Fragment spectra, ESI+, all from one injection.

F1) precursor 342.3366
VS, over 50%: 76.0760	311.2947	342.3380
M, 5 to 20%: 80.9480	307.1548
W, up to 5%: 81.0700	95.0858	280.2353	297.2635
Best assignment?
C21H44NO2+; most likely C21H43NO2 as [M+H]+. No structure assigned. Observed at 628 s.
Chance of each structure for C21H43NO2 [M+H]+: N-(3-hydroxypropyl)octadecanamide, CCCCCCCCCCCCCCCCCC(=O)NCCCO, p=0.17; not listed, p=0.83
Annotated peaks: 342.3380 C21H44NO2+ (precursor); 311.2947 C20H39O2+; 95.0858 C7H11+; 81.0700 C6H9+; 76.0760 C3H10NO+

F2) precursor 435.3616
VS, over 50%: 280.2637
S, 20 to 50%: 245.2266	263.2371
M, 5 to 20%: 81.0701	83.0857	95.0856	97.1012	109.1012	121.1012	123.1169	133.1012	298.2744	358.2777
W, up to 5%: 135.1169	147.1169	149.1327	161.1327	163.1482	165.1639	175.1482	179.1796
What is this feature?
By mass alone: 133.1012 C10H13+, 123.1169 C9H15+, 121.1012 C9H13+, 109.1012 C8H13+, 97.1012 C7H13+, 95.0856 C7H11+, 83.0857 C6H11+, 81.0701 C6H9+. Observed at 629 s.

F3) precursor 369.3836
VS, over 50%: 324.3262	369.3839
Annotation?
[M+H]+ of C23H48N2O; probably Stearamidopropyl dimethylamine, CCCCCCCCCCCCCCCCCC(=O)NCCCN(C)C or a near isomer. Class: Fatty Acyls. Observed at 631 s.
Chance of each structure for C23H48N2O [M+H]+: Stearamidopropyl dimethylamine, CCCCCCCCCCCCCCCCCC(=O)NCCCN(C)C, p=0.81; not listed, p=0.19
Annotated peaks: 369.3839 C23H49N2O+ (precursor); 324.3262 C21H42NO+

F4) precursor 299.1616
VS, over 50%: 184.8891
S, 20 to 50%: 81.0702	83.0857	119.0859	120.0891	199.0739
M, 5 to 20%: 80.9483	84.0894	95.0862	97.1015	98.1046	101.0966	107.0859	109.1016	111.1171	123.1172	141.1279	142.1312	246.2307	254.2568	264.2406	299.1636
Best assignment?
Tentative composition C17H24NaO3+. Observed at 632 s.
Annotated peaks: 299.1636 C17H24NaO3+ (precursor); 199.0739 C11H12NaO2+; 141.1279 C9H17O+; 123.1172 C9H15+; 119.0859 C9H11+; 111.1171 C8H15+; 109.1016 C8H13+; 107.0859 C8H11+; 101.0966 C6H13O+; 97.1015 C7H13+; 95.0862 C7H11+; 83.0857 C6H11+; 81.0702 C6H9+

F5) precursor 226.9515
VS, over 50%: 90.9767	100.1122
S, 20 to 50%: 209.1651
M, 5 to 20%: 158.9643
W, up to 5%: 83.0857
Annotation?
Probably not a sample metabolite as such: salt cluster ion, C3H3O6Na4+. A better scan would help confirm this. Observed at 639 s.

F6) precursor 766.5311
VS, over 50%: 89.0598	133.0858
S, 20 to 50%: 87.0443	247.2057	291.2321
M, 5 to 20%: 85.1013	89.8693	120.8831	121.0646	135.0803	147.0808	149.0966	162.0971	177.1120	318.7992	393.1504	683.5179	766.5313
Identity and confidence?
Tentatively CCCCCCCCCc1ccc(OCCOCCOCCOCCOCCOCCOCCOCCOCCOCCOCCOCCO)cc1 or a related isomer (C39H72O13, [M+NH4]+). Observed at 642 s.
Chance of each structure for C39H72O13 [M+NH4]+: CCCCCCCCCc1ccc(OCCOCCOCCOCCOCCOCCOCCOCCOCCOCCOCCOCCO)cc1, p=0.33; CCCCCCC(C)(C)c1ccc(OCCOCCOCCOCCOCCOCCOCCOCCOCCOCCOCCOCCO)cc1, p=0.04; not listed, p=0.63
Annotated peaks: 766.5313 C39H76NO13+ (precursor); 291.2321 C19H31O2+; 247.2057 C17H27O+; 177.1120 C8H17O4+; 149.0966 C10H13O+; 147.0808 C10H11O+; 135.0803 C9H11O+; 133.0858 C6H13O3+; 121.0646 C8H9O+; 89.0598 C4H9O2+; 87.0443 C4H7O2+; 85.1013 C6H13+

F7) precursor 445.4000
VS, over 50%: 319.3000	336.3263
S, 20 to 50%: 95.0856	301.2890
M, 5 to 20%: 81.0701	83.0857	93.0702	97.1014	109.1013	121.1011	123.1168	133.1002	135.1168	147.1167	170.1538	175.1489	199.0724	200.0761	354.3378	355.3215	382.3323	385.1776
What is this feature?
Tentative composition C25H53N2O4+. Another ion of the same compound would help confirm this. Observed at 644 s.
Annotated peaks: 382.3323 C23H44NO3+; 355.3215 C22H43O3+; 354.3378 C22H44NO2+; 336.3263 C22H42NO+; 319.3000 C22H39O+; 301.2890 C22H37+; 175.1489 C13H19+; 170.1538 C10H20NO+; 147.1167 C11H15+; 135.1168 C10H15+; 123.1168 C9H15+; 121.1011 C9H13+; 109.1013 C8H13+; 97.1014 C7H13+; 95.0856 C7H11+; 93.0702 C7H9+; 83.0857 C6H11+; 81.0701 C6H9+

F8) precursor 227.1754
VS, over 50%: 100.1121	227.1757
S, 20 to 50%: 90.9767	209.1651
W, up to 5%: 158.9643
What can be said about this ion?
[M+H]+ of C12H22N2O2; best candidate, uncertain: 1,8-diazacyclotetradecane-2,7-dione, O=C1CCCCC(=O)NCCCCCCN1. Observed at 648 s.
Chance of each structure for C12H22N2O2 [M+H]+: 1,8-diazacyclotetradecane-2,7-dione, O=C1CCCCC(=O)NCCCCCCN1, p=0.65; not listed, p=0.35
Annotated peaks: 227.1757 C12H23N2O2+ (precursor); 209.1651 C12H21N2O+; 100.1121 C6H14N+

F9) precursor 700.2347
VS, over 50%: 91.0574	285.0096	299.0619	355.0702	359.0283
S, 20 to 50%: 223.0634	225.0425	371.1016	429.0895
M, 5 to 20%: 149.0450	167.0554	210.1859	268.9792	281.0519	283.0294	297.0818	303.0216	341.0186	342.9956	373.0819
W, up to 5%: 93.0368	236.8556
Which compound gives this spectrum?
Likely siloxane background ion. Observed at 649 s.

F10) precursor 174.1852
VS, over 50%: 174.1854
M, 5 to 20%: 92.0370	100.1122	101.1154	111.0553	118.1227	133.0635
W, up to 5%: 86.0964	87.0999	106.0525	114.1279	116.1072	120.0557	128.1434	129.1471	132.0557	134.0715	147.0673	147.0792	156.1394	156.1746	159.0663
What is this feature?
Composition C10H24NO+; not identified further. Observed at 652 s.

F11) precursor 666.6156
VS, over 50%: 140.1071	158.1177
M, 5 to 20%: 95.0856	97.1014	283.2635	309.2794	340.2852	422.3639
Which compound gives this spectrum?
By mass alone: 158.1177 C8H16NO2+, 140.1071 C8H14NO+, 97.1014 C7H13+, 95.0856 C7H11+. Formula candidates: C45H80NO2+ (score 0.25, explains 87%); C40H80N3O4+ (score 0.11, explains 96%). Observed at 653 s.

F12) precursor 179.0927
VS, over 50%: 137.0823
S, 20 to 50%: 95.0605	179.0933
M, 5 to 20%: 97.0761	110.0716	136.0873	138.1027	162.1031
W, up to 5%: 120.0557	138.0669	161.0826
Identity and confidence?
C8H11N4O+; most likely C8H10N4O as [M+H]+. No structure assigned. Observed at 663 s.
Annotated peaks: 179.0933 C8H11N4O+ (precursor); 161.0826 C8H9N4+; 138.0669 C6H8N3O+; 137.0823 C6H9N4+; 136.0873 C7H10N3+; 120.0557 C6H6N3+; 110.0716 C5H8N3+; 97.0761 C5H9N2+; 95.0605 C5H7N2+

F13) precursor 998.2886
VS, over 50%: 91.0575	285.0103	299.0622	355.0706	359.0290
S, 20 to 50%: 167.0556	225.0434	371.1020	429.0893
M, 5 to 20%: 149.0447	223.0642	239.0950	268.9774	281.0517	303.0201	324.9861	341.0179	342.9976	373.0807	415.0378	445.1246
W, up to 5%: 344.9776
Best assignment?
Likely siloxane background ion. Observed at 666 s.

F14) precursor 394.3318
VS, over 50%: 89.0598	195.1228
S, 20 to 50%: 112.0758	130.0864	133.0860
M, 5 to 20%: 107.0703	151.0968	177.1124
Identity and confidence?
C24H44NO3+; most likely C24H43NO3 as [M+H]+. No structure assigned. Observed at 675 s.
Annotated peaks: 130.0864 C6H12NO2+; 112.0758 C6H10NO+; 107.0703 C4H11O3+

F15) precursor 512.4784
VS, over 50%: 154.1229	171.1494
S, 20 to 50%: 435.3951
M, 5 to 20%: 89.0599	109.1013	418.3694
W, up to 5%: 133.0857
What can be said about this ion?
Formula candidates: C30H62N3O3+ (score 0.75, explains 92%). If right, neutral C30H61N3O3, [M+H]+. Under C30H62N3O3+: fragments: 435.3951 C27H51N2O2+, 171.1494 C9H19N2O+, 154.1229 C9H16NO+, 109.1013 C8H13+. Observed at 681 s.

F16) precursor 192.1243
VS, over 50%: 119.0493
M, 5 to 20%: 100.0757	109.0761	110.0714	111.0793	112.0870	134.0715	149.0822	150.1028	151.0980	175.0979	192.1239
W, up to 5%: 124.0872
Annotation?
Tentative composition C9H14N5+. Observed at 690 s.

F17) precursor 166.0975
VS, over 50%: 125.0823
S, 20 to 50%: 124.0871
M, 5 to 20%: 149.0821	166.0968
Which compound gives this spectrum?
Tentative composition C8H12N3O+. A better scan would help confirm this. Observed at 698 s.

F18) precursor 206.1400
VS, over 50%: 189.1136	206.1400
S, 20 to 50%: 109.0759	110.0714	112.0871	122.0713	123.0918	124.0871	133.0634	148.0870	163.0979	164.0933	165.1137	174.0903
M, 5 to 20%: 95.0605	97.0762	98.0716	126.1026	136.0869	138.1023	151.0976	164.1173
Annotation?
Tentative composition C10H16N5+. A better scan would help confirm this. Observed at 724 s.
Annotated peaks: 206.1400 C10H16N5+ (precursor); 189.1136 C10H13N4+; 174.0903 C9H10N4+•; 165.1137 C8H13N4+; 164.0933 C7H10N5+; 163.0979 C8H11N4+; 151.0976 C7H11N4+; 148.0870 C8H10N3+; 138.1023 C7H12N3+; 136.0869 C7H10N3+; 133.0634 C7H7N3+•; 126.1026 C6H12N3+; 124.0871 C6H10N3+; 123.0918 C7H11N2+; 122.0713 C6H8N3+; 112.0871 C5H10N3+; 110.0714 C5H8N3+; 109.0759 C6H9N2+; 98.0716 C4H8N3+; 97.0762 C5H9N2+; 95.0605 C5H7N2+

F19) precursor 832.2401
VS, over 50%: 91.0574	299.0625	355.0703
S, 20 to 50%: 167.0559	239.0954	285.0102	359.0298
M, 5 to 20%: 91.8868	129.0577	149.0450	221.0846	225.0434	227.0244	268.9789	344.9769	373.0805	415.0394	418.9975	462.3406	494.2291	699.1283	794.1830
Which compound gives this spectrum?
Likely siloxane background ion. Observed at 736 s.

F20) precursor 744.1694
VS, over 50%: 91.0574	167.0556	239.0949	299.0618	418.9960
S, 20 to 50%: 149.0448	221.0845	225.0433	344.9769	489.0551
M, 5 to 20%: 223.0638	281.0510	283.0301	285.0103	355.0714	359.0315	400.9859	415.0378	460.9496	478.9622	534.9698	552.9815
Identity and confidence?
Likely siloxane background ion. Observed at 738 s.

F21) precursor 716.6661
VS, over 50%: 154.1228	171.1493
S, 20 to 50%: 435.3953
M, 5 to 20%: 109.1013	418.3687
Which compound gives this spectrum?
By mass alone: 171.1493 C9H19N2O+, 154.1228 C9H16NO+, 109.1013 C8H13+. Formula candidates: C45H86N3O3+ (score 0.31, explains 94%). Observed at 755 s.

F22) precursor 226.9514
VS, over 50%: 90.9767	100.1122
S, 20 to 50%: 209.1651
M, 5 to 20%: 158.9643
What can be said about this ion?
Probably not a sample metabolite as such: salt cluster ion, C3H3O6Na4+. A better scan would help confirm this. Observed at 757 s.

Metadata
Source given for the study: environmental samples
Mass spectrometer: Q Exactive
Study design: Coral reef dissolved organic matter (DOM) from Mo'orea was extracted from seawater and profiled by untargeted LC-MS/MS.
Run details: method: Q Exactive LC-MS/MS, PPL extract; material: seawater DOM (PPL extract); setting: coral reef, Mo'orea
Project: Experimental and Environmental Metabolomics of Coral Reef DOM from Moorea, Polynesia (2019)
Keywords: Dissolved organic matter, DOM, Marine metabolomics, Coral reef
